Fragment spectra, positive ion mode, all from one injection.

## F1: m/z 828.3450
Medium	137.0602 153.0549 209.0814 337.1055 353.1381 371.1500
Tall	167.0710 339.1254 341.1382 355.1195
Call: [M+NH4]+ of C42H50O16; a weak lead is COc1cc(C(O)C(CO)Oc2c(OC)cc(C(O)C(CO)Oc3c(OC)cc(C4Oc5c(OC)cc(C=CCO)cc5C4CO)cc3OC)cc2OC)ccc1O or something close to it. Elutes at 832 s.
Assigned peaks: m/z 137.0602 C8H9O2+; m/z 153.0549 C8H9O3+; m/z 167.0710 C9H11O3+; m/z 209.0814 C11H13O4+; m/z 339.1254 C20H19O5+; m/z 355.1195 C20H19O6+; m/z 371.1500 C21H23O6+
Possible structures for C42H50O16 [M+NH4]+ (probability): COc1cc(C(O)C(CO)Oc2c(OC)cc(C(O)C(CO)Oc3c(OC)cc(C4Oc5c(OC)cc(C=CCO)cc5C4CO)cc3OC)cc2OC)ccc1O: 0.41; Phyllostadimer A, COc1cc(C(O)C2COC(c3cc(OC)c(O)c(OC)c3)C(C3COC(C(O)c4ccc(O)c(OC)c4)COC3c3cc(OC)c(O)c(OC)c3)CO2)ccc1O: 0.08; other: 0.51

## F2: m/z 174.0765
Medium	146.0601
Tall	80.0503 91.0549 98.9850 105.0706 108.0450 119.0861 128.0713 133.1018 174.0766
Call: Ion formula probably C7H12NO4+. Elutes at 833 s.

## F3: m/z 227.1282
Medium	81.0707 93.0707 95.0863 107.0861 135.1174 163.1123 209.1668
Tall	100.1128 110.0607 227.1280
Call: Ion formula probably C12H19O4+. Elutes at 833 s.
Assigned peaks: m/z 81.0707 C6H9+; m/z 93.0707 C7H9+; m/z 95.0863 C7H11+; m/z 107.0861 C8H11+; m/z 135.1174 C10H15+ (C2H4O4 lost); m/z 163.1123 C11H15O+ (CH2O2 + H2O lost); m/z 227.1280 precursor

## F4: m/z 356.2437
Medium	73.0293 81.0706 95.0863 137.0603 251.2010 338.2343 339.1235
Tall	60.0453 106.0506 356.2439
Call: C19H34NO5+; most likely C19H33NO5 as [M+H]+. No structure assigned. Likely class: Carboxylic acids and derivatives. Elutes at 834 s.
Assigned peaks: m/z 60.0453 C2H6NO+; m/z 73.0293 C3H5O2+; m/z 81.0706 C6H9+; m/z 95.0863 C7H11+; m/z 106.0506 C3H8NO3+; m/z 137.0603 C8H9O2+; m/z 251.2010 C16H27O2+; m/z 338.2343 C19H32NO4+ (H2O lost); m/z 356.2439 precursor

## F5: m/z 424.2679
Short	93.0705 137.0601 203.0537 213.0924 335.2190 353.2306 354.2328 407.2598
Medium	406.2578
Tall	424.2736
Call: Precursor loses H2O to 406.2578. Tentative formulas, best first: C21H39NNaO6+ (score 0.51, explains 61%); C27H38NOS+ (score 0.44, explains 59%). Top candidate: [M+Na]+ of C21H39NO6. Under C21H39NNaO6+: fragment formulas: 406.2578 C21H37NNaO5+, 213.0924 C14H13O2+, 203.0537 C6H12NaO6+, 137.0601 C8H9O2+, 93.0705 C7H9+. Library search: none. Elutes at 834 s.

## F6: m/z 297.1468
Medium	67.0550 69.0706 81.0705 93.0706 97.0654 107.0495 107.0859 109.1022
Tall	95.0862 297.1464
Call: Tentative formulas, best first: C12H26O6P+ (score 0.62, explains 72%). Top candidate: [M+H]+ of C12H25O6P. Under C12H26O6P+: peaks explained: 109.1022 C8H13+, 107.0859 C8H11+, 107.0495 C7H7O+, 97.0654 C6H9O+, 95.0862 C7H11+, 93.0706 C7H9+, 81.0705 C6H9+, 69.0706 C5H9+, 67.0550 C5H7+. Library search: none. Elutes at 834 s.

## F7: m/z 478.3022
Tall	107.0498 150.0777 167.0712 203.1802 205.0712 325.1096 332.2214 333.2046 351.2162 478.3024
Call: Ion formula C23H44NO9+; adduct and structure open. This scan alone may not settle the call. Elutes at 834 s.
Assigned peaks: m/z 107.0498 C7H7O+; m/z 150.0777 C5H12NO4+; m/z 167.0712 C9H11O3+; m/z 203.1802 C15H23+; m/z 205.0712 C8H13O6+; m/z 478.3024 precursor

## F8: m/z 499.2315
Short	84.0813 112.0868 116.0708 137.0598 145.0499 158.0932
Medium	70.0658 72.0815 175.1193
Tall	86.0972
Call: By mass alone: 86.0972 C5H12N+, 72.0815 C4H10N+, 70.0658 C4H8N+. Often a marker: 86.0972 (leucine or isoleucine immonium); isomers are possible. Formula: undetermined. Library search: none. Elutes at 835 s.

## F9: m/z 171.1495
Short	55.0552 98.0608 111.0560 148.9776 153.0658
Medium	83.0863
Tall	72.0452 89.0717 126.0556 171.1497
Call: [M+H]+ of C9H18N2O; a weak lead is 3-Cyclohexyl-1,1-dimethylurea, CN(C)C(=O)NC1CCCCC1 or something close to it. Elutes at 835 s.
Assigned peaks: m/z 55.0552 C4H7+; m/z 72.0452 C3H6NO+ (C6H13N lost); m/z 83.0863 C6H11+ (C3H8N2O lost); m/z 89.0717 C3H9N2O+ (C6H10 lost); m/z 98.0608 C5H8NO+ (C4H11N lost); m/z 171.1497 precursor
Possible structures for C9H18N2O [M+H]+ (probability): 3-Cyclohexyl-1,1-dimethylurea, CN(C)C(=O)NC1CCCCC1: 0.25; other: 0.75

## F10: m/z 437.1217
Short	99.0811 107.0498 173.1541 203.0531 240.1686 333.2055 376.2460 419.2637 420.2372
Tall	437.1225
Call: Ion formula C19H26KO9+; adduct and structure open. Another ion of the same compound would help confirm this. Elutes at 836 s.

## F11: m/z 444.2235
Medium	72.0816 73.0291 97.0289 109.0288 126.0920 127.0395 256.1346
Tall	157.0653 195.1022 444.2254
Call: Ion formula probably C21H34NO9+. The call may need more than this one scan. Elutes at 836 s.
Assigned peaks: m/z 73.0291 C3H5O2+; m/z 97.0289 C5H5O2+; m/z 109.0288 C6H5O2+; m/z 127.0395 C6H7O3+; m/z 157.0653 C11H9O+; m/z 195.1022 C11H15O3+; m/z 444.2254 precursor

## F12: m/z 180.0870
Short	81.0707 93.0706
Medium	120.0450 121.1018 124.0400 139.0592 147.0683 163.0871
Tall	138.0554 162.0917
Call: Ion formula C6H14NO5+; adduct and structure open. Another ion of the same compound would help confirm this. Much of the strong signal is not assigned to this ion. Elutes at 837 s.

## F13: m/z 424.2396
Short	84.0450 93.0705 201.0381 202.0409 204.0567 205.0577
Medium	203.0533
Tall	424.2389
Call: C21H36NaO7+; most likely C21H36O7 as [M+Na]+. No structure assigned. The selected precursor is its M+1 isotope peak. Elutes at 838 s.

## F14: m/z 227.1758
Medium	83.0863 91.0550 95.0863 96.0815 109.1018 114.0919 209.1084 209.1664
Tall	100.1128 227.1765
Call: Ion formula probably C12H23N2O2+. This scan alone may not settle the call. Elutes at 839 s.
Assigned peaks: m/z 83.0863 C6H11+; m/z 91.0550 C7H7+; m/z 95.0863 C7H11+; m/z 96.0815 C6H10N+; m/z 100.1128 C6H14N+; m/z 109.1018 C8H13+; m/z 114.0919 C6H12NO+; m/z 209.1664 C12H21N2O+ (H2O lost); m/z 227.1765 precursor

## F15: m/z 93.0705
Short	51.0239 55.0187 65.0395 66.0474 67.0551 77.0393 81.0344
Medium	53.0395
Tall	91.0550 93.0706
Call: By mass alone: 91.0550 C7H7+. Often a marker: 91.0550 (benzyl or tropylium); isomers are possible. Formula: undetermined. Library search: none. Elutes at 839 s.

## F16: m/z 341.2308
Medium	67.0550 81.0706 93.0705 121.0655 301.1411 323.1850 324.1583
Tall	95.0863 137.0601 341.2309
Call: Ion formula probably C17H34NaO5+. Elutes at 840 s.
Assigned peaks: m/z 67.0550 C5H7+; m/z 81.0706 C6H9+; m/z 93.0705 C7H9+; m/z 95.0863 C7H11+; m/z 121.0655 C8H9O+; m/z 137.0601 C8H9O2+; m/z 341.2309 precursor

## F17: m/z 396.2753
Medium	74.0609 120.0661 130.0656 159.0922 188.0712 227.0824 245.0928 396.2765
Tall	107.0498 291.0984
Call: C22H38NO5+; most likely C22H37NO5 as [M+H]+. No structure assigned. Elutes at 840 s.
Assigned peaks: m/z 74.0609 C3H8NO+; m/z 107.0498 C7H7O+; m/z 120.0661 C4H10NO3+; m/z 130.0656 C9H8N+; m/z 188.0712 C11H10NO2+; m/z 396.2765 precursor

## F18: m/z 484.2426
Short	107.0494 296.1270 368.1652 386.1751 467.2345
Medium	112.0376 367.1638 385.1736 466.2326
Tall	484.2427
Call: Ion formula probably C24H35N3NaO6+. Elutes at 840 s.
Assigned peaks: m/z 107.0494 C7H7O+; m/z 112.0376 C3H7NNaO2+; m/z 296.1270 C16H19NNaO3+; m/z 367.1638 C19H24N2NaO4+; m/z 466.2326 C24H33N3NaO5+ (H2O lost); m/z 484.2427 precursor

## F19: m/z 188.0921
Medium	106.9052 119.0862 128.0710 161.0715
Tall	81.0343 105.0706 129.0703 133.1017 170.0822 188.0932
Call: Ion formula C8H14NO4+; adduct and structure open. Elutes at 840 s.

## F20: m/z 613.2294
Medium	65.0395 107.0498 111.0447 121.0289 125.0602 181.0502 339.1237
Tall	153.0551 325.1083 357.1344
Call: C32H37O12+; most likely C32H36O12 as [M+H]+. No structure assigned. Elutes at 842 s.
Assigned peaks: m/z 65.0395 C5H5+; m/z 107.0498 C7H7O+; m/z 111.0447 C6H7O2+; m/z 121.0289 C7H5O2+; m/z 125.0602 C7H9O2+; m/z 153.0551 C8H9O3+; m/z 181.0502 C9H9O4+; m/z 325.1083 C19H17O5+; m/z 339.1237 C20H19O5+; m/z 357.1344 C20H21O6+
Possible structures for C32H36O12 [M+H]+ (probability): COc1cc(C(=O)C(CO)Oc2c(OC)cc(C3Oc4c(OC)cc(C=CCO)cc4C3CO)cc2OC)cc(OC)c1O (in silico): 0.15; other: 0.85

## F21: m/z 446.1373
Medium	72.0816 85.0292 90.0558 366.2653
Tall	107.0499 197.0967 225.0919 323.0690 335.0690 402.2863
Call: By mass alone: 107.0499 C7H7O+, 90.0558 C3H8NO2+, 85.0292 C4H5O2+, 72.0816 C4H10N+. Tentative formulas, best first: C22H25NO7P+ (score 0.26, explains 77%). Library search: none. Elutes at 842 s.

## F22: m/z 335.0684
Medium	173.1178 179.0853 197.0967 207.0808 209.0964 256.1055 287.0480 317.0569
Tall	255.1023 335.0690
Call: Precursor loses HPO3 to 255.1023. Formula: undetermined. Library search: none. Elutes at 842 s.

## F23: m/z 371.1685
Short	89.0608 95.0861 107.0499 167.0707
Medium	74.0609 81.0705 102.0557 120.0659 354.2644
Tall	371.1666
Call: By mass alone: 120.0659 C4H10NO3+, 107.0499 C7H7O+, 102.0557 C4H8NO2+, 95.0861 C7H11+, 81.0705 C6H9+, 74.0609 C3H8NO+. Formula: undetermined. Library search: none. Elutes at 843 s.

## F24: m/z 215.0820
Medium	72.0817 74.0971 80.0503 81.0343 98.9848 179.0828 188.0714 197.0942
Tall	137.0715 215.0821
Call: Ion formula C12H11N2O2+; adduct and structure open. Elutes at 843 s.

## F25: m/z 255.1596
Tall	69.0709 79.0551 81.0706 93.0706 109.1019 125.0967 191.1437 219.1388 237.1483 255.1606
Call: Ion formula C14H23O4+; adduct and structure open. Elutes at 844 s.
Assigned peaks: m/z 69.0709 C5H9+; m/z 79.0551 C6H7+; m/z 81.0706 C6H9+; m/z 93.0706 C7H9+; m/z 109.1019 C8H13+; m/z 125.0967 C8H13O+; m/z 191.1437 C13H19O+ (CH2O2 + H2O lost); m/z 219.1388 C14H19O2+ (2 H2O lost); m/z 255.1606 precursor

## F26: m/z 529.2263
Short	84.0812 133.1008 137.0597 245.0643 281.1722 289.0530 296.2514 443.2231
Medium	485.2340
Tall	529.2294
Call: By mass alone: 84.0812 C5H10N+. Often a marker: 84.0812 (lysine or pipecolate immonium); isomers are possible. Formula: undetermined. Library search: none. Elutes at 845 s.

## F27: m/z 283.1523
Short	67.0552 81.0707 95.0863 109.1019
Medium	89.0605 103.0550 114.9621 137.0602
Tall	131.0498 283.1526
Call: Ion formula probably C13H24NaO5+. The call may need more than this one scan. Elutes at 845 s.
Assigned peaks: m/z 67.0552 C5H7+; m/z 81.0707 C6H9+; m/z 89.0605 C4H9O2+; m/z 95.0863 C7H11+; m/z 103.0550 C8H7+; m/z 109.1019 C8H13+; m/z 131.0498 C9H7O+; m/z 137.0602 C8H9O2+; m/z 283.1526 precursor

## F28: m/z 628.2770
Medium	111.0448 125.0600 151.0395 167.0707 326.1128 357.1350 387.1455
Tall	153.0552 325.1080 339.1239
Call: By mass alone: 153.0552 C8H9O3+, 151.0395 C8H7O3+, 125.0600 C7H9O2+, 111.0448 C6H7O2+. Formula: undetermined. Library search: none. Elutes at 845 s.

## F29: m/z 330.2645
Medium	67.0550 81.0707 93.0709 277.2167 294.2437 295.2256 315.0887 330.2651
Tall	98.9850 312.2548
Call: Ion formula C18H36NO4+; adduct and structure open. Elutes at 845 s.
Assigned peaks: m/z 67.0550 C5H7+; m/z 81.0707 C6H9+; m/z 93.0709 C7H9+; m/z 277.2167 C18H29O2+ (2 H2O + NH3 lost); m/z 294.2437 C18H32NO2+ (2 H2O lost); m/z 312.2548 C18H34NO3+ (H2O lost); m/z 330.2651 precursor

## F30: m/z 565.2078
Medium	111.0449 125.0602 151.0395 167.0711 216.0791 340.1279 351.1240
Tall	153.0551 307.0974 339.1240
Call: Ion formula probably C31H33O10+. Elutes at 845 s.
Assigned peaks: m/z 111.0449 C6H7O2+; m/z 125.0602 C7H9O2+; m/z 151.0395 C8H7O3+; m/z 153.0551 C8H9O3+; m/z 167.0711 C9H11O3+; m/z 216.0791 C13H12O3+•; m/z 307.0974 C19H15O4+; m/z 339.1240 C20H19O5+; m/z 351.1240 C21H19O5+

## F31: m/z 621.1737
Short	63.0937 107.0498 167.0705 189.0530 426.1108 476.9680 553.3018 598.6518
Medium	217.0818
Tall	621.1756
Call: Ion formula probably C31H34KO11+. Another ion of the same compound would help confirm this. Elutes at 846 s.

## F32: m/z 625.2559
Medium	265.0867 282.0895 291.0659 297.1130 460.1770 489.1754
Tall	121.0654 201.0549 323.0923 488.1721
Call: [M+H]+ of C36H36N2O8; a weak lead is Cannabisin D, COc1cc(C2c3cc(O)c(OC)cc3C=C(C(=O)NCCc3ccc(O)cc3)C2C(=O)NCCc2ccc(O)cc2)ccc1O or something close to it. Elutes at 846 s.
Assigned peaks: m/z 121.0654 C8H9O+; m/z 201.0549 C12H9O3+; m/z 265.0867 C17H13O3+; m/z 282.0895 C17H14O4+•; m/z 291.0659 C18H11O4+; m/z 297.1130 C18H17O4+; m/z 323.0923 C19H15O5+; m/z 460.1770 C27H26NO6+; m/z 488.1721 C28H26NO7+
Possible structures for C36H36N2O8 [M+H]+ (probability): Cannabisin D, COc1cc(C2c3cc(O)c(OC)cc3C=C(C(=O)NCCc3ccc(O)cc3)C2C(=O)NCCc2ccc(O)cc2)ccc1O: 0.32; COc1cc(C2c3cc(O)c(OC)cc3C(=CC(=O)NCCc3ccc(O)cc3)C2C(=O)NCCc2ccc(O)cc2)ccc1O: 0.08; Grossamide or its isomer, COc1cc(C2Oc3c(OC)cc(C=CC(=O)NCCc4ccc(O)cc4)cc3C2C(=O)NCCc2ccc(O)cc2)ccc1O: 0.06; Heliotropamide, COc1cc(C=C2C(=O)N(CCc3ccc(O)cc3)C(c3ccc(O)c(OC)c3)C2C(=O)NCCc2ccc(O)cc2)ccc1O: 0.03; COc1cc(C=C(C(=O)NCCc2ccc(O)cc2)C(=Cc2ccc(O)c(OC)c2)C(=O)NCCc2ccc(O)cc2)ccc1O: 0.03; other: 0.48

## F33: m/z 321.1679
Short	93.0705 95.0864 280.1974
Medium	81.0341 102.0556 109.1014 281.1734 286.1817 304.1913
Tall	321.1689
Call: Ion formula probably C16H26NaO5+. The call may need more than this one scan. Elutes at 848 s.
Assigned peaks: m/z 81.0341 C5H5O+; m/z 93.0705 C7H9+; m/z 95.0864 C7H11+; m/z 109.1014 C8H13+; m/z 321.1689 precursor
Possible structures for C16H26O5 [M+Na]+ (probability): CC1CCC2C(C)C(O)OC3OC4(C)CCC1C32COO4: 0.06; Artemether, COC1OC2OC3(C)CCC4C(C)CCC(C1C)C24OO3: 0.04; other: 0.90

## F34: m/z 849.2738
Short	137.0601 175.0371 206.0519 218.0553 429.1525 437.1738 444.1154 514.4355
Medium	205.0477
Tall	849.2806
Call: C42H50KO16+; most likely C42H50O16 as [M+K]+. No structure assigned. Another ion of the same compound would help confirm this. Elutes at 848 s.
Assigned peaks: m/z 137.0601 C8H9O2+; m/z 175.0371 C5H12KO4+; m/z 205.0477 C6H14KO5+; m/z 437.1738 C24H30KO5+; m/z 849.2806 precursor

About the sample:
Source: Cyrtopodium glutiniferum
Mass spectrometer: Q Exactive Plus
Preparation in this study: Orchid extracts analysed on a Q Exactive Plus mass spectrometer.
Data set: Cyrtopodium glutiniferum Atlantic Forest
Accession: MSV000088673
